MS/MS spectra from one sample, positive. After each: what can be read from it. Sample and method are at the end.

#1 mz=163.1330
57.0704 (2), 73.0651 (100, C4H9O+ (*CCOCC)), 84.9598 (4), 89.0598 (18, C4H9O2+ (*OCCOCC)), 100.0244 (8), 105.0701 (3), 117.0913 (24, C6H13O2+ (C2H6O lost)), 121.0844 (4), 139.9827 (4), 140.0304 (6)
ID: Likely Diethylene glycol diethyl ether, CCOCCOCCOCC (C8H18O3, [M+H]+). Retention time: 135 s.
Structure candidates for C8H18O3 [M+H]+, most likely first: Diethylene glycol diethyl ether, CCOCCOCCOCC, p=0.78; not listed, p=0.22

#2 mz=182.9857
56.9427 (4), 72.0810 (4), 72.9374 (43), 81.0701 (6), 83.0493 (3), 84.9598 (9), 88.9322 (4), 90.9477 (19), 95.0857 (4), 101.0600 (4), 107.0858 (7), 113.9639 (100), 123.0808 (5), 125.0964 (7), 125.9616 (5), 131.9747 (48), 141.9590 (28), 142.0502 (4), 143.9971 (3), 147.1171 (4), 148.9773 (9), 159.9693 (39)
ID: Likely inorganic or metal-containing ion. Retention time: 136 s.

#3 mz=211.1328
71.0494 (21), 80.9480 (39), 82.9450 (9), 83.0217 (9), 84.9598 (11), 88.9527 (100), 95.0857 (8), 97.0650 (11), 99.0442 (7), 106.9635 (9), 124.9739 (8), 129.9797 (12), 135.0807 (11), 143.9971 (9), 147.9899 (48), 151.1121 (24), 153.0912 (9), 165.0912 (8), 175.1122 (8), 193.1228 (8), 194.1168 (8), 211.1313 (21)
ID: Ion formula probably C12H19O3+. Much of the strong signal is not assigned to this ion. Retention time: 137 s.

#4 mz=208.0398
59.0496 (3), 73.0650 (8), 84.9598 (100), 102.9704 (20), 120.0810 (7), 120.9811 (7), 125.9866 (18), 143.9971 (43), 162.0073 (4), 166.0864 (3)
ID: Probably not a sample metabolite as such: calcium adduct ion, CaC7H10N3O2+. Retention time: 138 s.

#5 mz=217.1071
55.0547 (11, C4H7+), 80.9481 (27), 83.0493 (17, C5H7O+), 89.0599 (17, C4H9O2+), 90.9767 (5), 101.0599 (17, C5H9O2+), 102.0551 (22), 111.0443 (61, C6H7O2+), 128.9512 (5), 129.0550 (22, C6H9O3+ (C4H8O2 lost)), 139.0757 (4, C8H11O2+ (C2H6O3 lost)), 143.0821 (5), 155.0705 (100, C8H11O3+ (C2H6O2 lost)), 156.0737 (10), 167.0705 (9, C9H11O3+ (CH6O2 lost)), 173.0813 (89, C8H13O4+ (C2H4O lost)), 174.0849 (5), 176.9724 (10), 189.0873 (14), 199.0970 (5, C10H15O4+ (H2O lost)), 200.1289 (5), 217.1073 (75, precursor)
ID: Tentatively Lactone G (AA-DEG), O=C1CCCCC(=O)OCCOCCO1 (C10H16O5, [M+H]+). Retention time: 138 s.
Structure candidates for C10H16O5 [M+H]+, most likely first: Lactone G (AA-DEG), O=C1CCCCC(=O)OCCOCCO1, p=0.60; not listed, p=0.40

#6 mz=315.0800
68.0142 (2, C3H2NO+), 82.9397 (1), 124.8729 (2), 125.9918 (1), 167.9359 (1), 170.1181 (1), 179.0345 (3, C9H7O4+), 182.0424 (12, C6H9NNaO4+), 232.9280 (5), 257.0750 (3, C8H14N2NaO6+ (C2H2O2 lost)), 269.1603 (2), 310.3073 (2), 315.0800 (100, precursor)
ID: Tentatively EDTA, O=C(O)CN(CCN(CC(=O)O)CC(=O)O)CC(=O)O (C10H16N2O8, [M+Na]+). Retention time: 136 s.
Structure candidates for C10H16N2O8 [M+Na]+, most likely first: EDTA, O=C(O)CN(CCN(CC(=O)O)CC(=O)O)CC(=O)O, p=0.67; not listed, p=0.33

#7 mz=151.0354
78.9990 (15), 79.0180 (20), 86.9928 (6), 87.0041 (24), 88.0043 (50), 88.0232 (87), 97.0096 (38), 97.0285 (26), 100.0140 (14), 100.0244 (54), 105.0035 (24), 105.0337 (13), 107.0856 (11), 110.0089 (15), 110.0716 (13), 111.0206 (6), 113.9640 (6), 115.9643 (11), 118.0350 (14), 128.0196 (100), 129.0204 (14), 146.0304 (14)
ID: Probably not a sample metabolite as such: magnesium adduct ion, MgC5H7N2O2+. Retention time: 138 s.

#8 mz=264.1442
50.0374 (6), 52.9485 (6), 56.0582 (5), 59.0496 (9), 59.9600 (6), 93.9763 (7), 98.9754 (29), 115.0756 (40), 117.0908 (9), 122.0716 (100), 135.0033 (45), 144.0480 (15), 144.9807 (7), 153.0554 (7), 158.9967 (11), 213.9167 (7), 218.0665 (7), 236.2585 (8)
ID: Fragments with one fitting formula: 122.0716 C6H8N3+, 117.0908 C6H13O2+, 115.0756 C6H11O2+, 59.0496 C3H7O+. Retention time: 137 s.

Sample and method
Species: Mus musculus
Instrument: Q Exactive
Time: 10 weeks
Material: blood plasma
Title: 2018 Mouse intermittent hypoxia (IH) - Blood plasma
